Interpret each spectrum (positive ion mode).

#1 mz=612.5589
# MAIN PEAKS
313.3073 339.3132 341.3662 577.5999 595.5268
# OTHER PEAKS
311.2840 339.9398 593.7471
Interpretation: The ion is C37H74NO5+. This scan alone may not settle the call. Observed at 23.5 min.

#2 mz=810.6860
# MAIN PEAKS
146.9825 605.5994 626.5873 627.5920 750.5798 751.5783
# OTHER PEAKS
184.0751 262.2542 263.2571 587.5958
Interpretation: Best ion formula, uncertain: C48H92NO8+. Observed at 23.6 min.

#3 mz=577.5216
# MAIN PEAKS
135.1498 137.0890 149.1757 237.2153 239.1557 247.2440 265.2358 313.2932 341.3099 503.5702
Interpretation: Best ion formula, uncertain: C37H69O4+. Much of the strong signal is not assigned to this ion. Observed at 23.6 min.

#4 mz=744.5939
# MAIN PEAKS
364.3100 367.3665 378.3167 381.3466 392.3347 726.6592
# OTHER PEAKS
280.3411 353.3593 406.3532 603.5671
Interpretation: Best ion formula, uncertain: C42H83NO7P+. This scan alone may not settle the call. Observed at 23.6 min.

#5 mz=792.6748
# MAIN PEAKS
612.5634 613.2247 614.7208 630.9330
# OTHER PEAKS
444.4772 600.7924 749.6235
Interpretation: The ion is C48H90NO7+. This scan alone may not settle the call. Much of the strong signal is not assigned to this ion. Observed at 23.6 min.

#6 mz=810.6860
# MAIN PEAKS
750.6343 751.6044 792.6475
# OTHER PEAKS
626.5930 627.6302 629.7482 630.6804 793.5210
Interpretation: Best ion formula, uncertain: C48H92NO8+. This scan alone may not settle the call. Observed at 23.6 min.

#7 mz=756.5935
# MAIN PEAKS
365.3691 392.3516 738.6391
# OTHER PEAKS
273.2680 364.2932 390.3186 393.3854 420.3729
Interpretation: Best ion formula, uncertain: C43H83NO7P+. This scan alone may not settle the call. Observed at 23.6 min.

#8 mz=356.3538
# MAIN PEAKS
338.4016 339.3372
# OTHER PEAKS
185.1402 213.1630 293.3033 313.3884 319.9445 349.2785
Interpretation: The ion is C22H46NO2+. Much of the strong signal is not assigned to this ion. Observed at 23.6 min.

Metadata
Source: Homo sapiens
Instrument: LTQ Orbitrap Velos
Study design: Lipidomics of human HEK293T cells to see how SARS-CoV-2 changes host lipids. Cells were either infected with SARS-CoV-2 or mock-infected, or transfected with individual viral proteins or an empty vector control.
Material: cells
Strain: HEK293T
Time: 48 h
Treatment: viral protein NSP7 plasmid
Project: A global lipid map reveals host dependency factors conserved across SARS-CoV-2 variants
